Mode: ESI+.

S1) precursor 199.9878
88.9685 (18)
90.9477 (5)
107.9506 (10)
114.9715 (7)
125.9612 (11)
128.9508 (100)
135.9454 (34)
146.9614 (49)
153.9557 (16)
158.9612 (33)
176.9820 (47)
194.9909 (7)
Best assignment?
Likely inorganic or metal-containing ion. tR 1.4 min.

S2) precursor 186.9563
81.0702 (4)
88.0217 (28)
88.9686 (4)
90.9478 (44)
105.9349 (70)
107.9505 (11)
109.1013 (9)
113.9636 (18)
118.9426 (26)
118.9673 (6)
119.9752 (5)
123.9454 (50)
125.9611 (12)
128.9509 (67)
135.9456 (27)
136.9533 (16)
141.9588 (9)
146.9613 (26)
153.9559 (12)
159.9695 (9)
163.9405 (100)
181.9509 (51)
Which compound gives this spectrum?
Likely inorganic or metal-containing ion. tR 1.4 min.

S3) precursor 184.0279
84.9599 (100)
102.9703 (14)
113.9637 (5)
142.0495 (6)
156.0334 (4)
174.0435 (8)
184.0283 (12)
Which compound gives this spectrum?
Likely inorganic or metal-containing ion. tR 1.6 min.

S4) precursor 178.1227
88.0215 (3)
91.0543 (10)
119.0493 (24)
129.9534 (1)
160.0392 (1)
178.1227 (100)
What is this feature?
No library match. Formula: undetermined. Fragments with one fitting formula: 91.0543 C7H7+. Commonly read as 91.0543 (benzyl or tropylium), though other structures fit. tR 1.2 min.

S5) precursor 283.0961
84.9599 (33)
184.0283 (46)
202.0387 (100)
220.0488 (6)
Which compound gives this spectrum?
Reads as calcium adduct ion (CaC11H19N2O4+). tR 1.6 min.

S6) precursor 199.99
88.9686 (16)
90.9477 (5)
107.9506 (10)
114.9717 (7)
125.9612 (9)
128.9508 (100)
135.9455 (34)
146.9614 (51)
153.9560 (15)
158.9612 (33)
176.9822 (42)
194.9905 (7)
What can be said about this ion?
Likely inorganic or metal-containing ion. tR 1.3 min.

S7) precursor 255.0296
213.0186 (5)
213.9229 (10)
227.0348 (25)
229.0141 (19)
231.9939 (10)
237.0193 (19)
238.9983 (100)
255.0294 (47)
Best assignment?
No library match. Formula: undetermined. tR 1.1 min.

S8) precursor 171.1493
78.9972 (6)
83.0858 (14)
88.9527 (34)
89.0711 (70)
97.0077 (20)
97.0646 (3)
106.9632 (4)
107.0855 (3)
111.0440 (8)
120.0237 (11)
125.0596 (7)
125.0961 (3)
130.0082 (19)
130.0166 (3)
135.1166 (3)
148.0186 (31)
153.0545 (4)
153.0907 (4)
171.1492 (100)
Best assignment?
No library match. Formula: undetermined. Fragments with one fitting formula: 89.0711 C3H9N2O+, 83.0858 C6H11+. tR 1.4 min.

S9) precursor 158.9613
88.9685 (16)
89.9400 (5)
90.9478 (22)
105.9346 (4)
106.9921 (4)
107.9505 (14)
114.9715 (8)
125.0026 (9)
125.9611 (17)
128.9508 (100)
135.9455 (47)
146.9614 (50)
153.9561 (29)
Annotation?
Likely inorganic or metal-containing ion. tR 1.7 min.

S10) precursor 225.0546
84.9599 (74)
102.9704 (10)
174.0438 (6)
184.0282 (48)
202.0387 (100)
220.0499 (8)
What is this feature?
Reads as calcium adduct ion (CaC8H13N2O3+). tR 1.6 min.

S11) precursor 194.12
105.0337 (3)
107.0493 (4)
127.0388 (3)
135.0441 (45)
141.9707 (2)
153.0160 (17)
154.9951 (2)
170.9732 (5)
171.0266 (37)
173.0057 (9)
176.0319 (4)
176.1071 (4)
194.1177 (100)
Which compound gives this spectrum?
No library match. Formula: undetermined. tR 1.1 min.

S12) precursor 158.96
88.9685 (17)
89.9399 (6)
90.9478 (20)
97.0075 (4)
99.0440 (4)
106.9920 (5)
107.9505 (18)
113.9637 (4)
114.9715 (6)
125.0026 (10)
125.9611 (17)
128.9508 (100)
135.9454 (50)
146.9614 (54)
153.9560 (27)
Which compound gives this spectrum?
Likely inorganic or metal-containing ion. tR 1.1 min.

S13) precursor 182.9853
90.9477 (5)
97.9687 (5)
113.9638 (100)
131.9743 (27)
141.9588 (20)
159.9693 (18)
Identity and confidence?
Likely inorganic or metal-containing ion. tR 1.4 min.

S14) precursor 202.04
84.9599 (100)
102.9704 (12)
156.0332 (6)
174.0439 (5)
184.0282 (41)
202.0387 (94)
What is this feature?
Reads as calcium adduct ion (CaC6H12NO4+). tR 1.5 min.

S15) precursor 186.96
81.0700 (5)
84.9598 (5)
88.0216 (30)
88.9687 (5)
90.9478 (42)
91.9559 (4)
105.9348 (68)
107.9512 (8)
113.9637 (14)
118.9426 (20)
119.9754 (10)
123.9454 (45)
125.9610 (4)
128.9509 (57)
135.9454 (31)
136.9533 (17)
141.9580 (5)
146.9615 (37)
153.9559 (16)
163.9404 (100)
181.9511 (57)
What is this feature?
Likely inorganic or metal-containing ion. tR 1.3 min.

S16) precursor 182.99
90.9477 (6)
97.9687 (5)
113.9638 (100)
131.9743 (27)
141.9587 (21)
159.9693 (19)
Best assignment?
Likely inorganic or metal-containing ion. tR 1.5 min.

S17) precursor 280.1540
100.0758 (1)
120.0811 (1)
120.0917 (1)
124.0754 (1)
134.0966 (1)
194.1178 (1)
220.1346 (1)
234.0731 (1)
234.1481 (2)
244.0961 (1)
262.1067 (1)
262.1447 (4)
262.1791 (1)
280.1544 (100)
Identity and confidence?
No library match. Formula: undetermined. Fragments with one fitting formula: 134.0966 C9H12N+, 120.0811 C8H10N+, 100.0758 C5H10NO+. Commonly read as 120.0811 (phenylalanine immonium), though other structures fit. tR 1.8 min.

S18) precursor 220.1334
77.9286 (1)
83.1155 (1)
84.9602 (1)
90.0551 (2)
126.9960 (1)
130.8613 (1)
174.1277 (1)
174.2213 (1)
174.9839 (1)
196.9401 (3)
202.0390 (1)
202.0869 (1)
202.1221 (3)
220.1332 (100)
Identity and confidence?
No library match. Formula: undetermined. Fragments with one fitting formula: 174.1277 C12H16N+, 90.0551 C3H8NO2+. tR 1.7 min.

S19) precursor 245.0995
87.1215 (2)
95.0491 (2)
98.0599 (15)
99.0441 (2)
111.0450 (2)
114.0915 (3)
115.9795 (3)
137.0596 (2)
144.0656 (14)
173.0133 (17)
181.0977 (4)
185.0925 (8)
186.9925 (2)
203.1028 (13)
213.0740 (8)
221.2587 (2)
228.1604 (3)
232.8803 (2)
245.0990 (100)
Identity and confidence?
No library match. Formula: undetermined. Fragments with one fitting formula: 114.0915 C6H12NO+, 98.0599 C5H8NO+, 95.0491 C6H7O+. tR 1.5 min.

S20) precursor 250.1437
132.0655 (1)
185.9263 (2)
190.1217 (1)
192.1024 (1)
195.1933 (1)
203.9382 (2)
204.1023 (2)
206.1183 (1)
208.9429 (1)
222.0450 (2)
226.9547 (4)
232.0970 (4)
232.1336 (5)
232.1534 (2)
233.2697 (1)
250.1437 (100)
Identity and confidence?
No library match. Formula: undetermined. Fragments with one fitting formula: 132.0655 C5H10NO3+. tR 1.5 min.

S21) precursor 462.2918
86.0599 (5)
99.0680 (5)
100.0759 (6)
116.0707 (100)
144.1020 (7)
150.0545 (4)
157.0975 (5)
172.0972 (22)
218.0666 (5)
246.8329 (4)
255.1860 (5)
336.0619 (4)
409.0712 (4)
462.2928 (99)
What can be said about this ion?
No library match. Formula: undetermined. Fragments with one fitting formula: 172.0972 C8H14NO3+, 157.0975 C7H13N2O2+, 144.1020 C7H14NO2+, 116.0707 C5H10NO2+, 100.0759 C5H10NO+. tR 1.7 min.

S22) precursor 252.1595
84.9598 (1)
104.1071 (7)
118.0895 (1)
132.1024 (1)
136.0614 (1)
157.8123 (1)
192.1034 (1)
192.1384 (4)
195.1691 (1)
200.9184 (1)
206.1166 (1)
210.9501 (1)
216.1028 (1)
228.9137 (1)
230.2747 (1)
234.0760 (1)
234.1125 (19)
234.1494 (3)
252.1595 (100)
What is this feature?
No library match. Formula: undetermined. Fragments with one fitting formula: 132.1024 C6H14NO2+, 104.1071 C5H14NO+. Commonly read as 104.1071 (choline), though other structures fit. tR 1.2 min.

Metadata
Source given for the study: environmental samples
Instrument: Q Exactive
Study design: Non-targeted LC-MS/MS of dissolved organic matter extracted from coral reef seawater collected during a cruise across several reef sites. The design compares reef water samples from different sites, with system blanks as controls.
Sample metadata: extract: PPL solid phase extraction; setting: coral reef; material: coral reef seawater dissolved organic matter
Data set: Coral Reef DOM - HRAMP
Keywords: Coral reef, DOM, Dissolved Organic Matter, Environmental Metabolomics
Repository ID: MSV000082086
